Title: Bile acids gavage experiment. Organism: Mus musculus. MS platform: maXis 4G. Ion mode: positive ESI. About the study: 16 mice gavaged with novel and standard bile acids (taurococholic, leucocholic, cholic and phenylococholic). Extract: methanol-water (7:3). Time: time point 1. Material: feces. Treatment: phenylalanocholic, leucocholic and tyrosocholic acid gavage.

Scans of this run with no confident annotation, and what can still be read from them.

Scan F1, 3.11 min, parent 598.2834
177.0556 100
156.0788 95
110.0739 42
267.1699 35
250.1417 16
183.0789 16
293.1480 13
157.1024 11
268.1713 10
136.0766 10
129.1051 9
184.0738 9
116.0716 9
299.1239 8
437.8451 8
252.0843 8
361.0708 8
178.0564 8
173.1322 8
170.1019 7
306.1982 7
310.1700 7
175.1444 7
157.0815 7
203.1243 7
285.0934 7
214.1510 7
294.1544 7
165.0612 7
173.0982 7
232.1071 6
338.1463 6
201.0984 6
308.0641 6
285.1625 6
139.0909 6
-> Small ions: 157.1024 C12H13+, 136.0766 C8H10NO+, 116.0716 C5H10NO2+.

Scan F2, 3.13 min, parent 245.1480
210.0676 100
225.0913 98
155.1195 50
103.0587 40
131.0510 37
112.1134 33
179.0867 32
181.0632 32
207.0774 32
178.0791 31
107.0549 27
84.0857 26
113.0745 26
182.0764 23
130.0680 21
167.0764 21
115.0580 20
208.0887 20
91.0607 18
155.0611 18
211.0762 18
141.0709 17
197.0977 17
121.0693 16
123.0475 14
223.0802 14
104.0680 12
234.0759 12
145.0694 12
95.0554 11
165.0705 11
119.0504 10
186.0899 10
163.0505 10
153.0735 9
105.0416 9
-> Not annotated.

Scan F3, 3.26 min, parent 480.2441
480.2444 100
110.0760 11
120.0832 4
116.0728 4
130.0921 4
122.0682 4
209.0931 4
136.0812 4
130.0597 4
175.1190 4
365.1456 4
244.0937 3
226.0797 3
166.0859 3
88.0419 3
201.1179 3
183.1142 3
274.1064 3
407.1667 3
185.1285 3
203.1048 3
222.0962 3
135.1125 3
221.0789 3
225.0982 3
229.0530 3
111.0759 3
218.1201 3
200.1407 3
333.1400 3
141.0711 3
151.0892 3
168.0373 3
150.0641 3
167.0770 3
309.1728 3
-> C25H35N3NaO5+; most likely C25H35N3O5 as [M+Na]+. No structure assigned. Class: Phenols. Another ion of the same compound would help confirm this. (p = 0.88).
Assigned peaks: m/z 122.0682 C4H9N3Na+ | m/z 135.1125 C5H15N2O2+ | m/z 141.0711 C11H9+ | m/z 150.0641 C5H9N3NaO+ | m/z 166.0859 C9H12NO2+ | m/z 168.0373 C4H7N3NaO3+ | m/z 185.1285 C9H17N2O2+ | m/z 203.1048 C11H16NaO2+ | m/z 221.0789 C10H14NaO4+ | m/z 226.0797 C7H13N3NaO4+ | m/z 365.1456 C19H22N2NaO4+ | m/z 480.2444 precursor

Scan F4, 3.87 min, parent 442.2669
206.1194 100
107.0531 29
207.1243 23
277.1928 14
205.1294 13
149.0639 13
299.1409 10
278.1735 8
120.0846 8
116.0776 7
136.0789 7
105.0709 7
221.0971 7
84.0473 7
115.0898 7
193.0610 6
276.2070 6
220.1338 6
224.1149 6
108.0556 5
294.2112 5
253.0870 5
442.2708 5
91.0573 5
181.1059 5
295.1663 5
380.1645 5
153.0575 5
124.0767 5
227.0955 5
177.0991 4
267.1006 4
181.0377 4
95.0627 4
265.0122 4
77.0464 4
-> Tentative composition C25H36N3O4+. (p = 0.51).
Assigned peaks: m/z 105.0709 C8H9+ | m/z 124.0767 C7H10NO+ | m/z 193.0610 C9H9N2O3+ | m/z 206.1194 C12H16NO2+ | m/z 220.1338 C13H18NO2+ | m/z 221.0971 C16H13O+ | m/z 253.0870 C16H13O3+ | m/z 276.2070 C16H26N3O+ | m/z 277.1928 C16H25N2O2+ | m/z 278.1735 C16H24NO3+ | m/z 295.1663 C15H23N2O4+ | m/z 299.1409 C17H19N2O3+ | m/z 442.2708 precursor

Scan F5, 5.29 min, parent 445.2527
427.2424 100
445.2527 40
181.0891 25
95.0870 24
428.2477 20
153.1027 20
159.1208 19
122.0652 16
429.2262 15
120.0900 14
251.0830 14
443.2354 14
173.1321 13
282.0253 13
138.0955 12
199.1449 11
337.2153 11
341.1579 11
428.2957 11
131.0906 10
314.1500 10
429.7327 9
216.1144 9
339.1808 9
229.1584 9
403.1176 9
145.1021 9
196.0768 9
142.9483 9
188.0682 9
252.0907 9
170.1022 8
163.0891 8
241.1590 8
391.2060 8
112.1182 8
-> Tentative composition C24H38NaO6+.

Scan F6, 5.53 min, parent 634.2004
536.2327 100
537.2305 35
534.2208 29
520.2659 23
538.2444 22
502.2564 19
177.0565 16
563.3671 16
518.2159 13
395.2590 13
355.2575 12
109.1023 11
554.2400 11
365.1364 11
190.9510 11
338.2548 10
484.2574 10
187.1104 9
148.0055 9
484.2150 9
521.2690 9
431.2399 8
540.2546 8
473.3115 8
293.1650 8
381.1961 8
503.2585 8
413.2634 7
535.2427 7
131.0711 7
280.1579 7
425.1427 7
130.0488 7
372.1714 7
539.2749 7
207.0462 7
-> Precursor loses HPO3 to 554.2400. Small ions: 131.0711 C6H11O3+, 109.1023 C8H13+.

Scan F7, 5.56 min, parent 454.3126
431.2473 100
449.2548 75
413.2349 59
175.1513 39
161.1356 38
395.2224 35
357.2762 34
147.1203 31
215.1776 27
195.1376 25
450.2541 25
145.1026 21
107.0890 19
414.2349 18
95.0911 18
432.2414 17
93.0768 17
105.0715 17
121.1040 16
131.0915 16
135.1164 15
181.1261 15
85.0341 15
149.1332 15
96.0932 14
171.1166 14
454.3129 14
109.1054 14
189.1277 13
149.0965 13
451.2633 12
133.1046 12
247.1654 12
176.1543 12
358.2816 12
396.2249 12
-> Small ions: 149.1332 C11H17+, 145.1026 C11H13+.

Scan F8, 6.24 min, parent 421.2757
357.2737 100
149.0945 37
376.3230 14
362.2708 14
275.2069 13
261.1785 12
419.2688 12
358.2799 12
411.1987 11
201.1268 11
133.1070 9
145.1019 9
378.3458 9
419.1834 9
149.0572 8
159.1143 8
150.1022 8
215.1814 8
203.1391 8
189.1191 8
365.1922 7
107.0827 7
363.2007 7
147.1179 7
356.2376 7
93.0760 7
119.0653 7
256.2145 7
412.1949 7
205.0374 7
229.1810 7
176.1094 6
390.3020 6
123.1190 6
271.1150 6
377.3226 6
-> Small ions: 147.1179 C11H15+, 145.1019 C11H13+.

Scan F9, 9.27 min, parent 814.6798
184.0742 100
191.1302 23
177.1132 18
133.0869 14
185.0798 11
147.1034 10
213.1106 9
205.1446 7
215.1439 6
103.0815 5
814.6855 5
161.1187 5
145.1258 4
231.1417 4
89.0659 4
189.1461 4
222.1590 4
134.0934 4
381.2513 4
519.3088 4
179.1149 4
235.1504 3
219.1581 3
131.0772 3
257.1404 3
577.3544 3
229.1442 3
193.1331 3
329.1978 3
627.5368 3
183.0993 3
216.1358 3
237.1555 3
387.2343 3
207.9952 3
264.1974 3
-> A weak lead: SM 42:2;O2, C47H93N2O6P, [M+H]+. What was isolated is the M+1 isotope of that ion. (p = 0.52)

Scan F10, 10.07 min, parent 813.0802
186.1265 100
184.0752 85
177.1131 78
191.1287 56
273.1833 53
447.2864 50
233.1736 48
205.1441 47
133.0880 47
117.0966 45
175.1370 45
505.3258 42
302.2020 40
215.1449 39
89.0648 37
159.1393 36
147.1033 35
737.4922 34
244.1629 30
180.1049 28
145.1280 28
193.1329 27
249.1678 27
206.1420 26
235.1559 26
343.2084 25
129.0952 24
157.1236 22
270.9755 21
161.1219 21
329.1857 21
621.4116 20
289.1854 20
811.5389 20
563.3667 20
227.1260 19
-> Small ions: 159.1393 C9H19O2+, 157.1236 C9H17O2+.
